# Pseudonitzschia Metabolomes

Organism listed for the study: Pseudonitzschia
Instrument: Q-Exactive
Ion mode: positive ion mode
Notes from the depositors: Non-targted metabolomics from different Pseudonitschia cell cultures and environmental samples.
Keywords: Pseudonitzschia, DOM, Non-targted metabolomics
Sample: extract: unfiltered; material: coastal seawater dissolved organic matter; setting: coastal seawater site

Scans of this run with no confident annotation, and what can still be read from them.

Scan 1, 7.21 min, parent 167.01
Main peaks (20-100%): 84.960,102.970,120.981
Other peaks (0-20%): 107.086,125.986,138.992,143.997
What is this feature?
Likely calcium adduct ion: CaC3H8N2O2Na+. Confidence 0.86.

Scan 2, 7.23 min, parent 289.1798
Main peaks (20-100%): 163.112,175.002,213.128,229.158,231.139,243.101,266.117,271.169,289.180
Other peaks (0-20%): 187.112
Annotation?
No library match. No formula scored well. Small ions: 163.112 C11H15O+.

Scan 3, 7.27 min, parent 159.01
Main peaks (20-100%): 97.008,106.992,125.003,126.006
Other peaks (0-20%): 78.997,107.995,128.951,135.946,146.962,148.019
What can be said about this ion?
Likely calcium adduct ion: CaC6H5N3+. Confidence 0.62.

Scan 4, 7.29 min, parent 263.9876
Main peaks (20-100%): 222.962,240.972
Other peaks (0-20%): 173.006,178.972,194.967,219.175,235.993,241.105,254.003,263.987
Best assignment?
Likely inorganic or metal-containing ion. Confidence 0.80.

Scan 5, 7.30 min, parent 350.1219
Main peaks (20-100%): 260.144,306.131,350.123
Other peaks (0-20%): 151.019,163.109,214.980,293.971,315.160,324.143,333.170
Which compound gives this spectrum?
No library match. No formula scored well.

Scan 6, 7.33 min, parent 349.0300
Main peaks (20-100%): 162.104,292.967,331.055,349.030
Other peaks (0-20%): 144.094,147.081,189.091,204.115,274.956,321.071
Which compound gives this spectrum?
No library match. No formula scored well.

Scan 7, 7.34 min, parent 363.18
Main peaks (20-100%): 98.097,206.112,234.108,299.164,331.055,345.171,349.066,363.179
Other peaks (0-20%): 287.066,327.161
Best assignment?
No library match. No formula scored well. Small ions: 98.097 C6H12N+.

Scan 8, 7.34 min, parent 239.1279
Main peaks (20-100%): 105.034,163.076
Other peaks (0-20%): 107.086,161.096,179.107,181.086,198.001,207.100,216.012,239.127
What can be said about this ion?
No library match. No formula scored well.

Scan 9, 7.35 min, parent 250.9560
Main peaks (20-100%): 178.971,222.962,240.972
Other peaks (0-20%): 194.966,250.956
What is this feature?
Likely inorganic or metal-containing ion. Confidence 0.80.

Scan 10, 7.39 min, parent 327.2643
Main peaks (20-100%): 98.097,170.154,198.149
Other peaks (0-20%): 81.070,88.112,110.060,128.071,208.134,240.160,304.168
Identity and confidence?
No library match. No formula scored well. Small ions: 170.154 C10H20NO+, 98.097 C6H12N+, 88.112 C5H14N+, 81.070 C6H9+.

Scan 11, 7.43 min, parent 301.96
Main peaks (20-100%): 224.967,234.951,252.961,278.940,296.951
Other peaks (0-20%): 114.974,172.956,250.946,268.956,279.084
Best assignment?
Likely inorganic or metal-containing ion. Confidence 0.80.

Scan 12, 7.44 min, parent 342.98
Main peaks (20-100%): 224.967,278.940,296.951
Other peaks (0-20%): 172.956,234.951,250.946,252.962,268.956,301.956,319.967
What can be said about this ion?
Likely inorganic or metal-containing ion. Confidence 0.80.

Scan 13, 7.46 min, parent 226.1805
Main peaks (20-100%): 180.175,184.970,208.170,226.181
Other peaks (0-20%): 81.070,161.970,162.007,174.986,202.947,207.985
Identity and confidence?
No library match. No formula scored well. Small ions: 81.070 C6H9+.

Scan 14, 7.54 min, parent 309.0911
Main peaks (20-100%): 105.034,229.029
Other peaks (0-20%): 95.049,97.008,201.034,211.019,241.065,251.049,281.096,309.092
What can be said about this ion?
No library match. No formula scored well. Small ions: 95.049 C6H7O+.

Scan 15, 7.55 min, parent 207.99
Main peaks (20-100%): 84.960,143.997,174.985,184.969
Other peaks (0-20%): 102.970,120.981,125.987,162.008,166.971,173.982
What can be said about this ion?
Likely inorganic or metal-containing ion. Confidence 0.80.
